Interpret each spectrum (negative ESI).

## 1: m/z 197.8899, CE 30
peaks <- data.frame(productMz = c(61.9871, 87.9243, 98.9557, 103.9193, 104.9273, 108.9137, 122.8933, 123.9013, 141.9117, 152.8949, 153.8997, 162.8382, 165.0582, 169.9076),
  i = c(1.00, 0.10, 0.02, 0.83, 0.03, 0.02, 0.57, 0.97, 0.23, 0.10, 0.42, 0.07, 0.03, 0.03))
Likely inorganic or metal-containing ion. Estimated probability 0.80. The spectrum may be mixed. RT 17.2 min.

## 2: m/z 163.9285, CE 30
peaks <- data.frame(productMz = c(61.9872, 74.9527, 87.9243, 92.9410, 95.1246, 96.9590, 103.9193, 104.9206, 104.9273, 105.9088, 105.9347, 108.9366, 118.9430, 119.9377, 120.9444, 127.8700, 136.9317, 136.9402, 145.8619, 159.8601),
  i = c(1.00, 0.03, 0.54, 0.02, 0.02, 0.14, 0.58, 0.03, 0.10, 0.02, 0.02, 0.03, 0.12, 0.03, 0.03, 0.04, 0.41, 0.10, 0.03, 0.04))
Likely inorganic or metal-containing ion. Estimated probability 0.80. The spectrum may be mixed. RT 16.6 min.

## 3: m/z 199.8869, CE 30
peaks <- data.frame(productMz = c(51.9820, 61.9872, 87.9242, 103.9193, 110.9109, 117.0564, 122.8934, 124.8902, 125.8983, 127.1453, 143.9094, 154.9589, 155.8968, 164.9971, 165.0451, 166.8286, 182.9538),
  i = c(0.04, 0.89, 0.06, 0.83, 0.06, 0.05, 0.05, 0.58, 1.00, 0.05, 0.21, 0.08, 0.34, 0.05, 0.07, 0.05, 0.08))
Likely inorganic or metal-containing ion. Estimated probability 0.80. The spectrum may be mixed. RT 16.6 min.

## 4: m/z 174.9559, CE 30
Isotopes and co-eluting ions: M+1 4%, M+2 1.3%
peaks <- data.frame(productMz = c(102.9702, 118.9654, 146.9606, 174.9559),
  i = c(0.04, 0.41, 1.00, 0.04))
Likely inorganic or metal-containing ion. Estimated probability 0.80. RT 16.4 min.

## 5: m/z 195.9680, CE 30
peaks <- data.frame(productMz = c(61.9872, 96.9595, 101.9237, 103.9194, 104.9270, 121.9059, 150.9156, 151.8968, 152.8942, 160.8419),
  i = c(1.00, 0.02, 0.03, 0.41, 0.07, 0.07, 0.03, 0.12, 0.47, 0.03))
Likely inorganic or metal-containing ion. Estimated probability 0.80. The spectrum may be mixed. RT 17.5 min.

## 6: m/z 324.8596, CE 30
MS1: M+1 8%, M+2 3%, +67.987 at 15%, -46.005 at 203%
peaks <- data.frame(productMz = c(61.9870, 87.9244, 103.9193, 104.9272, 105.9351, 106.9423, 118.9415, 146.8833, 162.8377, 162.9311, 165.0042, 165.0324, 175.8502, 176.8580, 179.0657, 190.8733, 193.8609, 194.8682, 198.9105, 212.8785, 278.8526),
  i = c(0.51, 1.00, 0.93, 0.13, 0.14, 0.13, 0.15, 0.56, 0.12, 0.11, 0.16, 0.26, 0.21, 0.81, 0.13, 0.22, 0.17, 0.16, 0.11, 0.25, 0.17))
Likely inorganic or metal-containing ion. Estimated probability 0.80. RT 16.1 min.

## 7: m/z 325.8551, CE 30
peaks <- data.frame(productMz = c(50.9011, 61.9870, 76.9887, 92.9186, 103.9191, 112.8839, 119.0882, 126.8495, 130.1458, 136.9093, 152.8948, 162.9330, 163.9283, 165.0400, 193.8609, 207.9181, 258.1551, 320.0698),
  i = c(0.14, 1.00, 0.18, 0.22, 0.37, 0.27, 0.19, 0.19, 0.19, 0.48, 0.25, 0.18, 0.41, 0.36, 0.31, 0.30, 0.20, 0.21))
Likely inorganic or metal-containing ion. Estimated probability 0.65. RT 17.4 min.

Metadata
Organism or sample type: Homo sapiens
Mass spectrometer: Thermo Q Exactive Orbitrap
Run details: time: 24 h; strain: T24 bladder cancer cell line; treatment: normoxia (control); material: cultured cells; method: negative mode, reversed phase; chromatography: Reversed phase; Acquity UPLC HSS T3 (150 x 2.1mm,1.8um)
Data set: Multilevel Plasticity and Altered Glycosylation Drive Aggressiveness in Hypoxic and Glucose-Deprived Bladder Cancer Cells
